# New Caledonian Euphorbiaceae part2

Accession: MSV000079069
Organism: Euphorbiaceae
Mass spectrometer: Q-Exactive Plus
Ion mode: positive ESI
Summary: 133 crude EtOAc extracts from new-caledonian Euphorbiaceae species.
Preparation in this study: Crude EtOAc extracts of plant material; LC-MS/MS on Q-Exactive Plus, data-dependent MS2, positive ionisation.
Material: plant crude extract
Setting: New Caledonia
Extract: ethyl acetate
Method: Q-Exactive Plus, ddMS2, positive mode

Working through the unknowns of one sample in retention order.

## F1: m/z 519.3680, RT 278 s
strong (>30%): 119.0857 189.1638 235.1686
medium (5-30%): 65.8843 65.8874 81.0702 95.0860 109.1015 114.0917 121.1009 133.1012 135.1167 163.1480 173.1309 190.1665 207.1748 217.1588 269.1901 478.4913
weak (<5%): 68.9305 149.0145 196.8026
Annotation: Low-mass fragments fit 133.1012 C10H13+, 119.0857 C9H11+, 114.0917 C6H12NO+, 109.1015 C8H13+, 95.0860 C7H11+. Formula: undetermined. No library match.

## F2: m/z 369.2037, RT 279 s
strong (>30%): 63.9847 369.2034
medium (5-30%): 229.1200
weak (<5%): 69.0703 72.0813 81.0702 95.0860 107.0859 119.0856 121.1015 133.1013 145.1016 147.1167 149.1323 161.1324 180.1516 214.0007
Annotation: Low-mass fragments fit 147.1167 C11H15+, 119.0856 C9H11+, 95.0860 C7H11+, 81.0702 C6H9+, 69.0703 C5H9+. Formula: undetermined. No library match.

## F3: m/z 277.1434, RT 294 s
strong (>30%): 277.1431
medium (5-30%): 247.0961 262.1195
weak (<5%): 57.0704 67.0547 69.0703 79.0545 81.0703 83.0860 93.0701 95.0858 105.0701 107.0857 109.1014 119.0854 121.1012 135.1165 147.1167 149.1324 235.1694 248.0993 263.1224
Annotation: Low-mass fragments fit 107.0857 C8H11+, 95.0858 C7H11+, 93.0701 C7H9+, 81.0703 C6H9+, 69.0703 C5H9+. Formula: undetermined. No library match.

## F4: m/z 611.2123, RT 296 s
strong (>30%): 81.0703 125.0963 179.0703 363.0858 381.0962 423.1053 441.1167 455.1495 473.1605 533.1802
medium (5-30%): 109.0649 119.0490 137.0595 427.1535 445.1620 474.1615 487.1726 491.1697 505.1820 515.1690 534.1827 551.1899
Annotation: Low-mass fragments fit 125.0963 C8H13O+, 119.0490 C8H7O+, 109.0649 C7H9O+, 81.0703 C6H9+. Formula: undetermined. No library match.

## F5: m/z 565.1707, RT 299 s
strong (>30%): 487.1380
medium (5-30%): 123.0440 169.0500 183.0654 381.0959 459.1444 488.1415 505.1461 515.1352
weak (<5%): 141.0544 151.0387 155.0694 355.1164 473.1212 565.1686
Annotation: Low-mass fragments fit 169.0500 C8H9O4+, 123.0440 C7H7O2+. Formula: undetermined. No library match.

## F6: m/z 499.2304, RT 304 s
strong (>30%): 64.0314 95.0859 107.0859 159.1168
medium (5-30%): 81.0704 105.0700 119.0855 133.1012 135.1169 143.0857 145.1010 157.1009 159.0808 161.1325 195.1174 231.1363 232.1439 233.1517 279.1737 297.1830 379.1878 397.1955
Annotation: Low-mass fragments fit 161.1325 C12H17+, 159.1168 C12H15+, 145.1010 C11H13+, 107.0859 C8H11+, 95.0859 C7H11+. Formula: undetermined. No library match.

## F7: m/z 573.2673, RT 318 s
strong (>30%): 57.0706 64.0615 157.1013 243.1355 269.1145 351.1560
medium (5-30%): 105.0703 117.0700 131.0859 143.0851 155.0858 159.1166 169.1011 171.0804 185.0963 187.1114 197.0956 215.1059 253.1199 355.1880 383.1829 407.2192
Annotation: Low-mass fragments fit 171.0804 C12H11O+, 169.1011 C13H13+, 157.1013 C12H13+, 131.0859 C10H11+, 117.0700 C9H9+. Formula: undetermined. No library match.

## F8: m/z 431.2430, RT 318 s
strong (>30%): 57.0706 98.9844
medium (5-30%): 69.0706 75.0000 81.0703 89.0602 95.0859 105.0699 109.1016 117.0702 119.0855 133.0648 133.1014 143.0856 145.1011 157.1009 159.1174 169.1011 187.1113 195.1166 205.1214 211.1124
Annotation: Low-mass fragments fit 169.1011 C13H13+, 159.1174 C12H15+, 157.1009 C12H13+, 117.0702 C9H9+, 95.0859 C7H11+. Formula: undetermined. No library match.

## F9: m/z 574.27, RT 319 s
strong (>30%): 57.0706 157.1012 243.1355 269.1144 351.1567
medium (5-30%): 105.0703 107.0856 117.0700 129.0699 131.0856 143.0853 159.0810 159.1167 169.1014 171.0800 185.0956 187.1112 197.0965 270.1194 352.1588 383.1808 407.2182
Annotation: Best ion formula, uncertain: C29H42NaO10+. The selected precursor is its M+1 isotope peak. Confidence 0.76.

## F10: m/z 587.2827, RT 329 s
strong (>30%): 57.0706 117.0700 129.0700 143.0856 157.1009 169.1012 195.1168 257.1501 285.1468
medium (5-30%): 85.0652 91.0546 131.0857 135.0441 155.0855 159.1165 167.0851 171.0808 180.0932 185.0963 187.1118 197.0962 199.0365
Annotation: Low-mass fragments fit 169.1012 C13H13+, 143.0856 C11H11+, 129.0700 C10H9+, 117.0700 C9H9+, 85.0652 C5H9O+. Formula: undetermined. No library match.

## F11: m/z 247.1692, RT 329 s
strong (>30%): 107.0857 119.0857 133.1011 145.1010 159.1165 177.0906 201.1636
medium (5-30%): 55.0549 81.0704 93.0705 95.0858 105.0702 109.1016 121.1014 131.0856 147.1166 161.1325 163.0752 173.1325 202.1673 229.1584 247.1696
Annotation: Low-mass fragments fit 173.1325 C13H17+, 145.1010 C11H13+, 133.1011 C10H13+, 119.0857 C9H11+, 107.0857 C8H11+. Formula: undetermined. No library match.

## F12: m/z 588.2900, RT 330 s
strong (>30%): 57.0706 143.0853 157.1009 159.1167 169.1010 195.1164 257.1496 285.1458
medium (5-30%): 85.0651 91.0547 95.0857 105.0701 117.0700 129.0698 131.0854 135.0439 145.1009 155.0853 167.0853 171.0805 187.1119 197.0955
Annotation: Low-mass fragments fit 169.1010 C13H13+, 159.1167 C12H15+, 143.0853 C11H11+, 117.0700 C9H9+, 85.0651 C5H9O+. Formula: undetermined. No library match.

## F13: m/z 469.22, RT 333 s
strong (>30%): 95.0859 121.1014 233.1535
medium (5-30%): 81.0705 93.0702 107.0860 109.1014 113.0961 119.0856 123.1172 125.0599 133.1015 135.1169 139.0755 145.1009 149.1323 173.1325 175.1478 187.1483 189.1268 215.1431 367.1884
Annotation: Low-mass fragments fit 149.1323 C11H17+, 125.0599 C7H9O2+, 109.1014 C8H13+, 107.0860 C8H11+, 95.0859 C7H11+. Formula: undetermined. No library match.

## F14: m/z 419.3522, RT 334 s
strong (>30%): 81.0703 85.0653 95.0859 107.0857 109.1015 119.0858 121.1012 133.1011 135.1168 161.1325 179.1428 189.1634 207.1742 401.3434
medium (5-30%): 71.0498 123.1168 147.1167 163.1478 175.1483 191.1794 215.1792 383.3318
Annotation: Low-mass fragments fit 161.1325 C12H17+, 135.1168 C10H15+, 109.1015 C8H13+, 95.0859 C7H11+, 85.0653 C5H9O+. Formula: undetermined. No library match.

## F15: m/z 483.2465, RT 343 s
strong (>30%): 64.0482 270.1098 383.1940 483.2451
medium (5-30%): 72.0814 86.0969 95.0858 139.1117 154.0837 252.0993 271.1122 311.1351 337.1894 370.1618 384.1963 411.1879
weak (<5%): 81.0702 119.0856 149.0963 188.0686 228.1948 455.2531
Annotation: Low-mass fragments fit 139.1117 C9H15O+, 95.0858 C7H11+, 86.0969 C5H12N+, 72.0814 C4H10N+. Formula: undetermined. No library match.

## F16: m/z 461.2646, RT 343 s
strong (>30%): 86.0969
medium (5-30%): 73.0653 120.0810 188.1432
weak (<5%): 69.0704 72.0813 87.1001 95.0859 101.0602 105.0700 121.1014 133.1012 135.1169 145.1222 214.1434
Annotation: Low-mass fragments fit 120.0810 C8H10N+, 86.0969 C5H12N+, 73.0653 C4H9O+. Formula: undetermined. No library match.

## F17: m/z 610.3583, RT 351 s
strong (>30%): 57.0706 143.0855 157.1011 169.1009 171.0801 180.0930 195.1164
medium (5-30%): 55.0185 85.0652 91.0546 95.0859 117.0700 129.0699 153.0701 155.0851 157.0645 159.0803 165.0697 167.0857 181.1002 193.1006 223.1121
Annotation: Low-mass fragments fit 169.1009 C13H13+, 157.1011 C12H13+, 143.0855 C11H11+, 117.0700 C9H9+, 85.0652 C5H9O+. Formula: undetermined. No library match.

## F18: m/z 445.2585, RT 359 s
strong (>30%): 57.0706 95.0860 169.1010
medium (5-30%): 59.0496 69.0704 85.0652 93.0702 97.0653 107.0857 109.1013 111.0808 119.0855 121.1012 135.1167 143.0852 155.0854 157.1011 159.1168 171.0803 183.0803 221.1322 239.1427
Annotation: Low-mass fragments fit 169.1010 C13H13+, 107.0857 C8H11+, 97.0653 C6H9O+, 95.0860 C7H11+, 69.0704 C5H9+. Formula: undetermined. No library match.

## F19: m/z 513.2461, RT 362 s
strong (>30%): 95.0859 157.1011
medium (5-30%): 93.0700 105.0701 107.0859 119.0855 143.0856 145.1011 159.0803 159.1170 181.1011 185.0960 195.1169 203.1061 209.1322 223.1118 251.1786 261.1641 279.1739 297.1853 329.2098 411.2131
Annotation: Low-mass fragments fit 157.1011 C12H13+, 145.1011 C11H13+, 143.0856 C11H11+, 119.0855 C9H11+, 95.0859 C7H11+. Formula: undetermined. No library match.

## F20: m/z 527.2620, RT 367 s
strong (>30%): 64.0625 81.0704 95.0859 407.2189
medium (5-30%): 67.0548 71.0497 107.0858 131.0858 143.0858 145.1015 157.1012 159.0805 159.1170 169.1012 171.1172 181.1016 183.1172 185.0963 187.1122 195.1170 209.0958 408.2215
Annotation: Low-mass fragments fit 157.1012 C12H13+, 107.0858 C8H11+, 95.0859 C7H11+, 81.0704 C6H9+, 71.0497 C4H7O+. Formula: undetermined. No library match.

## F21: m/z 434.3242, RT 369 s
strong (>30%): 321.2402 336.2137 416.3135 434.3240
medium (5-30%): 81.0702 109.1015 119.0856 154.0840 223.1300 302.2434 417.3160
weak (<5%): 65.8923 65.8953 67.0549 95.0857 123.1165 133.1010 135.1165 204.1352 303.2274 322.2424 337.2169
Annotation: Low-mass fragments fit 119.0856 C9H11+, 109.1015 C8H13+, 81.0702 C6H9+. Formula: undetermined. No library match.

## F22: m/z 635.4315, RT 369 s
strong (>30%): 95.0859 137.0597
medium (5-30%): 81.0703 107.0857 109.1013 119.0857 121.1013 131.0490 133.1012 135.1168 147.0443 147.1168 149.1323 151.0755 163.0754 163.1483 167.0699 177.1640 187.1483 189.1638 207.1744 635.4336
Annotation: Low-mass fragments fit 147.1168 C11H15+, 135.1168 C10H15+, 109.1013 C8H13+, 107.0857 C8H11+, 95.0859 C7H11+. Formula: undetermined. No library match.
